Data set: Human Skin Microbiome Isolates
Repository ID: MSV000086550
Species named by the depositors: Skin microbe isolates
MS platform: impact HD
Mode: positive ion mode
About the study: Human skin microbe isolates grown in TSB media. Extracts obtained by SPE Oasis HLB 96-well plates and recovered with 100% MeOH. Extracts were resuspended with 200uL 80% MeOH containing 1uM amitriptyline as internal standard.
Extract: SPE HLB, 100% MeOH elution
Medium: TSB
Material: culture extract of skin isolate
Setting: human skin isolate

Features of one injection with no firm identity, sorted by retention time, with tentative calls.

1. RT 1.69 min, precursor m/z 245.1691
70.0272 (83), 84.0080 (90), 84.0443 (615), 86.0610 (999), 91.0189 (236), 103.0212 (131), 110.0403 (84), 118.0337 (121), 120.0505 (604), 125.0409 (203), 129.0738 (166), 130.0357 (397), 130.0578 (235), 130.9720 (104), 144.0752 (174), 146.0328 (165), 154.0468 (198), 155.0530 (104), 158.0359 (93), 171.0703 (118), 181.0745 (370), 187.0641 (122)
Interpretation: Small ions: 84.0443 C4H6NO+. Often a marker: 84.0443 (glutamate or glutamine fragment); isomers are possible.

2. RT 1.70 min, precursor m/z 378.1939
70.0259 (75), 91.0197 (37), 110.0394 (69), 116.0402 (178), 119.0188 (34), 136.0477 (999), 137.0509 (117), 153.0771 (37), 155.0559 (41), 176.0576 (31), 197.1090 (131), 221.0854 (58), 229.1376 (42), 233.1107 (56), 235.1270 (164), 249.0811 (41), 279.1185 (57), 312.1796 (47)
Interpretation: Probably not a sample metabolite as such: magnesium adduct ion, MgC11H31N4O7Na+. Confidence 0.76.

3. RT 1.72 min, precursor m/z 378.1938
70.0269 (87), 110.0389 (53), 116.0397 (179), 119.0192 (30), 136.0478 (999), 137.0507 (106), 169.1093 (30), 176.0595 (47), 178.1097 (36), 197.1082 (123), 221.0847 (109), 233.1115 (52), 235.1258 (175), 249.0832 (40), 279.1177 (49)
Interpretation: Probably not a sample metabolite as such: magnesium adduct ion, MgC11H31N4O7Na+. Confidence 0.76.

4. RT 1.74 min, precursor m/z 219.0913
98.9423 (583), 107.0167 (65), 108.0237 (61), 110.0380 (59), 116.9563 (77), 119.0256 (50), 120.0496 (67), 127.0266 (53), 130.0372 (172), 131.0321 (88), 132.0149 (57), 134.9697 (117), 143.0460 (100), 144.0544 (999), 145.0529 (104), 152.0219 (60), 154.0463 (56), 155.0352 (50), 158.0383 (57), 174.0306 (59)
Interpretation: Reads as inorganic or metal-containing ion. This scan alone may not settle the call. Confidence 0.78.

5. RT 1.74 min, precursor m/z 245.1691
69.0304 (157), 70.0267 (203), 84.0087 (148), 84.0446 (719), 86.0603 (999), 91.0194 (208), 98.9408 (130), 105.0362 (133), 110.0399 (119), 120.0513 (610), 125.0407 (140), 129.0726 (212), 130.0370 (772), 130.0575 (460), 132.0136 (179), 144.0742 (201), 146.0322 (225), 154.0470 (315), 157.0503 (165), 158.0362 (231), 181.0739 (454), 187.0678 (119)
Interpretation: Small ions: 86.0603 C4H8NO+, 84.0446 C4H6NO+. Often a marker: 84.0446 (glutamate or glutamine fragment); isomers are possible.

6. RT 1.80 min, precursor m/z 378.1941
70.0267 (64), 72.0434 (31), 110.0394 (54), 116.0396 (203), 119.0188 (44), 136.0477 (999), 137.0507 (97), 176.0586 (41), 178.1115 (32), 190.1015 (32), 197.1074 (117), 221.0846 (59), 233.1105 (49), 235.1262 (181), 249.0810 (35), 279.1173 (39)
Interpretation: Probably not a sample metabolite as such: magnesium adduct ion, MgC11H31N4O7Na+. Confidence 0.76.

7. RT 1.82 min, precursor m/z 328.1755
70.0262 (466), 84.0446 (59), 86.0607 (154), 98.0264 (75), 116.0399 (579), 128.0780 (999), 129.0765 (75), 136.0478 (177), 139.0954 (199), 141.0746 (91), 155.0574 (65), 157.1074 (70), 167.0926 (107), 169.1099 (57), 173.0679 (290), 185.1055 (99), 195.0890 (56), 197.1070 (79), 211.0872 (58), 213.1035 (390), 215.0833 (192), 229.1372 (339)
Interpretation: Small ions: 167.0926 C7H11N4O+, 84.0446 C4H6NO+.

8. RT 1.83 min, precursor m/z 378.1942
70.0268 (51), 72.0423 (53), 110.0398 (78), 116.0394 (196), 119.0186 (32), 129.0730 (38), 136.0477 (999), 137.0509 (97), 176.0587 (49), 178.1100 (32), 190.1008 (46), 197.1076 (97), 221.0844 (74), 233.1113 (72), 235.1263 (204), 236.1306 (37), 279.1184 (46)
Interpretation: Probably not a sample metabolite as such: magnesium adduct ion, MgC11H31N4O7Na+. Confidence 0.76.

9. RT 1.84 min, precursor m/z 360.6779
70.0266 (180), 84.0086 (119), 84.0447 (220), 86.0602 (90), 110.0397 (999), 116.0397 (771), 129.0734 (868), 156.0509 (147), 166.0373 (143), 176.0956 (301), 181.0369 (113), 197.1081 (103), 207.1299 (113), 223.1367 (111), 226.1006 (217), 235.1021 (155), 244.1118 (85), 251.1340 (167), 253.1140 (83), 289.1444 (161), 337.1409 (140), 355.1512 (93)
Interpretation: Small ions: 86.0602 C4H8NO+, 84.0447 C4H6NO+. Often a marker: 84.0447 (glutamate or glutamine fragment); isomers are possible.

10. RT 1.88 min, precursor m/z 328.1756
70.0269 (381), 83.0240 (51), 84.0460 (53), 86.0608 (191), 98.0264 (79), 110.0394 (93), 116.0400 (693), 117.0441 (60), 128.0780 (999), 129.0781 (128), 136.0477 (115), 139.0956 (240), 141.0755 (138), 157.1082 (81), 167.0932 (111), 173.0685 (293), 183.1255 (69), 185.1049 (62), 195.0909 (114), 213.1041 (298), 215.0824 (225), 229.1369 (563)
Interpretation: Small ions: 167.0932 C7H11N4O+, 157.1082 C6H13N4O+, 83.0240 C3H3N2O+.

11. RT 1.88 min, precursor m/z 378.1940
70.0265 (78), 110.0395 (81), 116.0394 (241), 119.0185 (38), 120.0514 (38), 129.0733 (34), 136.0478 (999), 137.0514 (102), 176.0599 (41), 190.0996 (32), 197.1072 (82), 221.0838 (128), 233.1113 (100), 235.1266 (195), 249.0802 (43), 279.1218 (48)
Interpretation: Probably not a sample metabolite as such: magnesium adduct ion, MgC11H31N4O7Na+. Confidence 0.76.

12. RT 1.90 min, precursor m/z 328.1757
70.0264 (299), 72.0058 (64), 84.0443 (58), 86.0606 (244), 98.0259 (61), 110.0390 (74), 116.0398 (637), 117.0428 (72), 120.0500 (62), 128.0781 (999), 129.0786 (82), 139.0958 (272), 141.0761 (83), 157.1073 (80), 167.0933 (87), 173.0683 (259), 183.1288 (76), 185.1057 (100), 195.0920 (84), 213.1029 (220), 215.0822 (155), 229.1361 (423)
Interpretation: Small ions: 86.0606 C4H8NO+, 84.0443 C4H6NO+.

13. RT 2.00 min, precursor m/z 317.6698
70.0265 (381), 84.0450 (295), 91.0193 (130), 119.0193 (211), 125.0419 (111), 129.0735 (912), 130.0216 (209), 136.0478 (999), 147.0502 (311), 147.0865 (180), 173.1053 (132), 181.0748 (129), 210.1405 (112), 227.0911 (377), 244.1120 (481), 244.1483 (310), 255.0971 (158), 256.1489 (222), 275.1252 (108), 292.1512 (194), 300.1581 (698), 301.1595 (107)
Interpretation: Small ions: 84.0450 C4H6NO+. Often a marker: 84.0450 (glutamate or glutamine fragment); isomers are possible.

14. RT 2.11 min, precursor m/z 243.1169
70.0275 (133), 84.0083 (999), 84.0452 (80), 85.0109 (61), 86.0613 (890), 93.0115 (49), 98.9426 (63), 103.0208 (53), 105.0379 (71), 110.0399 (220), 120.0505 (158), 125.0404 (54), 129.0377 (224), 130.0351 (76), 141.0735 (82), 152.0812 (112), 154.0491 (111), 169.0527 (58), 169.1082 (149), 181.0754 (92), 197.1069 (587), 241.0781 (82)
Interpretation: Small ions: 84.0083 C3H2NO2+.

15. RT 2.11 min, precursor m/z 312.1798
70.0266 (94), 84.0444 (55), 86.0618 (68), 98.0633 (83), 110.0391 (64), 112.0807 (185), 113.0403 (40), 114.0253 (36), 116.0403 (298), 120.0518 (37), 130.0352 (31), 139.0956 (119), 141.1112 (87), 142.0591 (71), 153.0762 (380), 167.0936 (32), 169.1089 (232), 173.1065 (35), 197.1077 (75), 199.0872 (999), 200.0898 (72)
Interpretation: Small ions: 153.0762 C5H13O5+, 84.0444 C4H6NO+.

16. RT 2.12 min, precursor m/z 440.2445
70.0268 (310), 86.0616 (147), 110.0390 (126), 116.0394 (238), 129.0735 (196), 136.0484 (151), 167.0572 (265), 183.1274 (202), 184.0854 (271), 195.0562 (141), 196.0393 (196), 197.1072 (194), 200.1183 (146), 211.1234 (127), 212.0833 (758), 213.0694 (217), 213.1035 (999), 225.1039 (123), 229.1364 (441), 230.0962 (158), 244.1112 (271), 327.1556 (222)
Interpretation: Unknown.

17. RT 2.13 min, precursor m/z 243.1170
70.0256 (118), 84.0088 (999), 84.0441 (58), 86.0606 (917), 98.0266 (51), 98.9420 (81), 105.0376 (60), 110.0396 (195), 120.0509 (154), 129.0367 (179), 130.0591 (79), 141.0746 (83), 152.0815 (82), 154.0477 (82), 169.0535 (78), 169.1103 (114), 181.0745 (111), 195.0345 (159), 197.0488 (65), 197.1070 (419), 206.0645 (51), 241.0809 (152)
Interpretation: Small ions: 84.0441 C4H6NO+.

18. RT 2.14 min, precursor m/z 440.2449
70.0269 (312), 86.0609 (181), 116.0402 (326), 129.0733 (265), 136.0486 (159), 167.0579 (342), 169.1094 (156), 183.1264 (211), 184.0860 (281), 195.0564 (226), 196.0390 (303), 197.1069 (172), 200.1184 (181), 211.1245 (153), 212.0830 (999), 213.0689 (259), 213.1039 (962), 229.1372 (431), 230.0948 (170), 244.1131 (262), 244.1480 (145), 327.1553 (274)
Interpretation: Not annotated.

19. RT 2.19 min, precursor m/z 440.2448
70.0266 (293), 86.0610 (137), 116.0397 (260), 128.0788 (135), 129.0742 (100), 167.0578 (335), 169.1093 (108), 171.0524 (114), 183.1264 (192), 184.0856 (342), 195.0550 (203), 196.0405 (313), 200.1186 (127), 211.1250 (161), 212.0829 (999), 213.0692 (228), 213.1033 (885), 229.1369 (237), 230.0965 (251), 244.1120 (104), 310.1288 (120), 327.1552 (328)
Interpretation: No annotation.

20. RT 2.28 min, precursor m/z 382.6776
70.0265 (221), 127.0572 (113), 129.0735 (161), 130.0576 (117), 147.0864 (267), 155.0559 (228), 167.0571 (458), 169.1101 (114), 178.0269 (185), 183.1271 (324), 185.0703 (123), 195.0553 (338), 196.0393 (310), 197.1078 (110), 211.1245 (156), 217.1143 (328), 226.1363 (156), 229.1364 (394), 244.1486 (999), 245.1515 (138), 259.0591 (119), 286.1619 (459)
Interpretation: No annotation.

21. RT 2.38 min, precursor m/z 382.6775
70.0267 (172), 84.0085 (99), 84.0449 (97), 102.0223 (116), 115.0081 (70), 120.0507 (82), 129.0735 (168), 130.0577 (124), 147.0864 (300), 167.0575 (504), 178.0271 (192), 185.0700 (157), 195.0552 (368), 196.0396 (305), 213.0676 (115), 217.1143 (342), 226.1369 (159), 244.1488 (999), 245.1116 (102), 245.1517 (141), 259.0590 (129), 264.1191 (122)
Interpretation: Small ions: 84.0449 C4H6NO+, 84.0085 C3H2NO2+.

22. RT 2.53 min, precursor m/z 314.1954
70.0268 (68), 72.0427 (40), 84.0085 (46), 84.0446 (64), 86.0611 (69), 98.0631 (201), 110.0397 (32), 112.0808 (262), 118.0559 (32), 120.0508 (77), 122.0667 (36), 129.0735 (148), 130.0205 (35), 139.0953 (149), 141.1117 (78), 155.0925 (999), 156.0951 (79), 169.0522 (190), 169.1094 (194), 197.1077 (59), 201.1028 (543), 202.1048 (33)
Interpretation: Small ions: 155.0925 C6H11N4O+, 84.0446 C4H6NO+.
